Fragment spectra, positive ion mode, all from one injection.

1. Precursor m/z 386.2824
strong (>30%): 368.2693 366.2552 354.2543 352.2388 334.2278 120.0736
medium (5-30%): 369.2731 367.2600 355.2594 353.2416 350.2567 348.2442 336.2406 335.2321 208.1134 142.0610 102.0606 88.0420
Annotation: Neutral losses: H2O to 368.2693, CH4O to 354.2543. Formula candidates: C23H36N3O2+ (score 0.62, explains 82%). The first would be C23H35N3O2 as [M+H]+. If C23H36N3O2+: fragments: 354.2543 C22H32N3O+, 352.2388 C22H30N3O+, 334.2278 C22H28N3+. Elutes at 224 s.

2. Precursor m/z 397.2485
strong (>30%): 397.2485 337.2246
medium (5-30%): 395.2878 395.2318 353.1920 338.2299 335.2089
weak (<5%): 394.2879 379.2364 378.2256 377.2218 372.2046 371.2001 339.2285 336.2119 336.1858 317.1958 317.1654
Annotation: Neutral losses: C2H4O2 to 337.2246. Formula candidates: C24H33N2O3+ (score 0.54, explains 65%). The first would be C24H32N2O3 as [M+H]+. If C24H33N2O3+: main product ions: 337.2246 C22H29N2O+, 335.2089 C22H27N2O+. Elutes at 249 s.

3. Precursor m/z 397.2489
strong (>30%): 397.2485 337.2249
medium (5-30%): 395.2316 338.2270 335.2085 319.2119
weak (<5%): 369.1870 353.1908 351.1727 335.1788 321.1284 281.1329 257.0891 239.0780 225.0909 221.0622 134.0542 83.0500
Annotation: Neutral losses: C2H4O2 to 337.2249. Formula candidates: C24H33N2O3+ (score 0.21, explains 67%). Elutes at 234 s.

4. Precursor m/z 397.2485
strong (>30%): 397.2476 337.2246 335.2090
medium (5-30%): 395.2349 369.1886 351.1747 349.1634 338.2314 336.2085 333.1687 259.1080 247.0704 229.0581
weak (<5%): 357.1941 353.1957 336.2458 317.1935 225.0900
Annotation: Neutral losses: C2H4O2 to 337.2246. Formula candidates: C24H33N2O3+ (score 0.11, explains 68%). Elutes at 238 s.

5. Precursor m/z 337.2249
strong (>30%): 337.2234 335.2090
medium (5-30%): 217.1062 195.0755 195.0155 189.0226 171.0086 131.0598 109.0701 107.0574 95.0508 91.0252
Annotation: Fragments with one fitting formula: 95.0508 C6H7O+. Formula candidates: C17H29N4O3+ (score 0.30, explains 70%). Elutes at 257 s.

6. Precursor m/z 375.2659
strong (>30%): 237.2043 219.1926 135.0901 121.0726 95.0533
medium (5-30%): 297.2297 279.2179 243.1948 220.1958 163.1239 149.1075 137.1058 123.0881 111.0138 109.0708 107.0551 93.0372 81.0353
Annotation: Fragment formulas: 149.1075 C9H13N2+, 135.0901 C8H11N2+. Best ion formula, uncertain: C22H35N2O3+. Some main peaks are unassigned, so the spectrum may be mixed. Elutes at 264 s.

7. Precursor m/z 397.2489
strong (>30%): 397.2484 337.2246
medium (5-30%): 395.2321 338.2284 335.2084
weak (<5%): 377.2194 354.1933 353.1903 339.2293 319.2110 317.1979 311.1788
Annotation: Neutral losses: C2H4O2 to 337.2246. Formula candidates: C24H33N2O3+ (score 0.61, explains 81%). The first would be C24H32N2O3 as [M+H]+. If C24H33N2O3+: peaks explained: 337.2246 C22H29N2O+, 335.2084 C22H27N2O+. Elutes at 251 s.

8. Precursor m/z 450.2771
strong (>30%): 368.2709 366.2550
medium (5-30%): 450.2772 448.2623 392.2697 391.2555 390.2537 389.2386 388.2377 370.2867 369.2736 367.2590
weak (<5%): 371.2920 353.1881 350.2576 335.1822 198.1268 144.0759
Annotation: Neutral losses: C2H4O2 to 390.2537. Formula candidates: C27H36N3O3+ (score 0.35, explains 88%). Elutes at 231 s.

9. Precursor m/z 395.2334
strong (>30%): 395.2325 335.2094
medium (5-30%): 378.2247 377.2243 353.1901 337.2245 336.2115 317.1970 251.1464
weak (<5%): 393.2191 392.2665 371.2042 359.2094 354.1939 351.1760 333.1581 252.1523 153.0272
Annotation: Neutral losses: H2O to 377.2243, C2H4O2 to 335.2094. Elutes at 260 s.

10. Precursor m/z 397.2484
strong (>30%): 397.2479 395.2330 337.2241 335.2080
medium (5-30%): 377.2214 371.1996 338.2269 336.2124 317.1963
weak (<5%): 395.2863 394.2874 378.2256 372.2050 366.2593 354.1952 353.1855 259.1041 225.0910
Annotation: Neutral losses: C2H4O2 to 337.2241. Formula candidates: C24H33N2O3+ (score 0.20, explains 74%). Elutes at 254 s.

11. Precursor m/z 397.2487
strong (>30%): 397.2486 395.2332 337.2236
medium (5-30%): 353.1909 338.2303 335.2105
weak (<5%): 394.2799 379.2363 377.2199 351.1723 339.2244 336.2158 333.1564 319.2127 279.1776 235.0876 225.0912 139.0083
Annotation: Neutral losses: C2H4O2 to 337.2236. Best ion formula, uncertain: C22H34N2NaO3+. Another ion of the same compound would help confirm this. Estimated probability 0.61. Elutes at 266 s.

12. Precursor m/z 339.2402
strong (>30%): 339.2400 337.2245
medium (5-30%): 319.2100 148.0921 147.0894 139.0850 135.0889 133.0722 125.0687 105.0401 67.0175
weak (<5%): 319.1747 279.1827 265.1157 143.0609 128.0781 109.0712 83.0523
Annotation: Formula candidates: C17H31N4O3+ (score 0.12, explains 64%). Elutes at 248 s.

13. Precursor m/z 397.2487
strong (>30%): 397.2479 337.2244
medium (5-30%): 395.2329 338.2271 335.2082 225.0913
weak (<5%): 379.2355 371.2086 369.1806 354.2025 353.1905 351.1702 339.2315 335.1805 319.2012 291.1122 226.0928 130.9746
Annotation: Neutral losses: C2H4O2 to 337.2244. Formula candidates: C24H33N2O3+ (score 0.46, explains 61%). Elutes at 241 s.

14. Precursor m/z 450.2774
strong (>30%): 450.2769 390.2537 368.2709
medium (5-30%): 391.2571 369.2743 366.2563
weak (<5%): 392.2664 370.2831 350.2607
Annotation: Neutral losses: C2H4O2 to 390.2537. Formula candidates: C27H36N3O3+ (score 0.47, explains 97%). Elutes at 238 s.

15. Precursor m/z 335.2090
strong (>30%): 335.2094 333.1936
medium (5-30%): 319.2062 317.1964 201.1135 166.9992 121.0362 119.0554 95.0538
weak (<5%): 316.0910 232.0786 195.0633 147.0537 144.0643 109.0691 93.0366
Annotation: Neutral losses: H2O to 317.1964. Formula candidates: C17H27N4O3+ (score 0.70, explains 58%). The first would be C17H26N4O3 as [M+H]+. If C17H27N4O3+: peaks explained: 317.1964 C17H25N4O2+, 201.1135 C11H13N4+, 147.0537 C8H7N2O+. Elutes at 227 s.

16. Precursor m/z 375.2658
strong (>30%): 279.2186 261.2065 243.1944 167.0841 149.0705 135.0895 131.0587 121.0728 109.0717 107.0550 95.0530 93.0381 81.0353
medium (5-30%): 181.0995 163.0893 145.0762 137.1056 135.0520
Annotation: Main product ions: 243.1944 C14H27O3+, 149.0705 C8H9N2O+, 131.0587 C8H7N2+. Best ion formula, uncertain: C22H35N2O3+. Estimated probability 0.53. Elutes at 241 s.

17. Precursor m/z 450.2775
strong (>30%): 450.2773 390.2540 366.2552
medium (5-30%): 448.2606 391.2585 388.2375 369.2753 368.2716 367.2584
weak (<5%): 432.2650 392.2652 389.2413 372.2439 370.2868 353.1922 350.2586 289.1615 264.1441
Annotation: Neutral losses: C2H4O2 to 390.2540. Formula candidates: C27H36N3O3+ (score 0.68, explains 97%). The first would be C27H35N3O3 as [M+H]+. If C27H36N3O3+: peaks explained: 390.2540 C25H32N3O+, 368.2716 C23H34N3O+, 366.2552 C23H32N3O+. Elutes at 258 s.

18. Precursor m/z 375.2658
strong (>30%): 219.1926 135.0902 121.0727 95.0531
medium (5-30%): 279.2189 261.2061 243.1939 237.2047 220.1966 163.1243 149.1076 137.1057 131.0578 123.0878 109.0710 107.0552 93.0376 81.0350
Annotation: Peaks explained: 243.1939 C14H27O3+, 135.0902 C8H11N2+. Best ion formula, uncertain: C22H35N2O3+. Some main peaks are unassigned, so the spectrum may be mixed. Elutes at 251 s.

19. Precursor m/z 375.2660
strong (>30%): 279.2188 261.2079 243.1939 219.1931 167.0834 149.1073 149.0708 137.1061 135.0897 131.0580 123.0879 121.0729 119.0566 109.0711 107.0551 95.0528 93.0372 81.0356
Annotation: Fragment formulas: 243.1939 C14H27O3+, 219.1931 C12H27O3+, 149.0708 C8H9N2O+. Best ion formula, uncertain: C22H35N2O3+. Estimated probability 0.53. Elutes at 244 s.

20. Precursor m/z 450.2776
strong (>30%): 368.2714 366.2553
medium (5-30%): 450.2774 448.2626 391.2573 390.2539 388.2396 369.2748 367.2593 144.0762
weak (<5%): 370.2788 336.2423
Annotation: Neutral losses: C2H4O2 to 390.2539. Formula candidates: C27H36N3O3+ (score 0.44, explains 93%). Elutes at 266 s.

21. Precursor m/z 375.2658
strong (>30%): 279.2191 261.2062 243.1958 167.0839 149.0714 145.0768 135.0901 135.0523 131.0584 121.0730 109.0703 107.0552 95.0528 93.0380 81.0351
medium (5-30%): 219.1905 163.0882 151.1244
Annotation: Assigned ions: 167.0839 C13H11+, 135.0901 C8H11N2+, 81.0351 C5H5O+. Best ion formula, uncertain: C22H35N2O3+. Estimated probability 0.53. Elutes at 234 s.

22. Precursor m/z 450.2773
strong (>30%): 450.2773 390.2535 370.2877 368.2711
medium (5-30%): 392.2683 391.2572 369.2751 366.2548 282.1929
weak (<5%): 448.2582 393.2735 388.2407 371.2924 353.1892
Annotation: Neutral losses: C2H4O2 to 390.2535. Formula candidates: C27H36N3O3+ (score 0.40, explains 90%). Elutes at 242 s.

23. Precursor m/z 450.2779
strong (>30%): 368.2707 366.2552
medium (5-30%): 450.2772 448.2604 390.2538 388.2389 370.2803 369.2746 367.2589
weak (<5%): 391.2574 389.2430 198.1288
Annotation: Neutral losses: C2H4O2 to 390.2538. Formula candidates: C27H36N3O3+ (score 0.41, explains 94%). Elutes at 229 s.

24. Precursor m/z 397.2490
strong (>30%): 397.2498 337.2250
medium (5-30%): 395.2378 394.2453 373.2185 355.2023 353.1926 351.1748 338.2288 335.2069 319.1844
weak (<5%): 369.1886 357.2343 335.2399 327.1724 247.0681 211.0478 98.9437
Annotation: Neutral losses: C3H6 to 355.2023, C2H4O2 to 337.2250. Elutes at 245 s.

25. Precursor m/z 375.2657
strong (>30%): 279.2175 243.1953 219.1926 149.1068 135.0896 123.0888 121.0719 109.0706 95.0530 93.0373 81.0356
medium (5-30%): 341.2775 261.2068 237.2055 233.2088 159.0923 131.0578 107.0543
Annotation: Fragment formulas: 243.1953 C14H27O3+, 233.2088 C13H29O3+, 149.1068 C9H13N2+. Best ion formula, uncertain: C22H35N2O3+. Some main peaks are unassigned, so the spectrum may be mixed. Elutes at 254 s.

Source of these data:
Species: Cyanobacteria
Instrument: maXis
Study design: Cyanobacteria crude extracts and solid-phase extraction (SPE) fractions were analysed by LC-MS/MS for molecular networking. The runs include extracts, fractions, pooled QC and methanol blanks, with no designed comparison between conditions.
Method: C18 reversed phase, ESI, maXis Q-TOF
Project: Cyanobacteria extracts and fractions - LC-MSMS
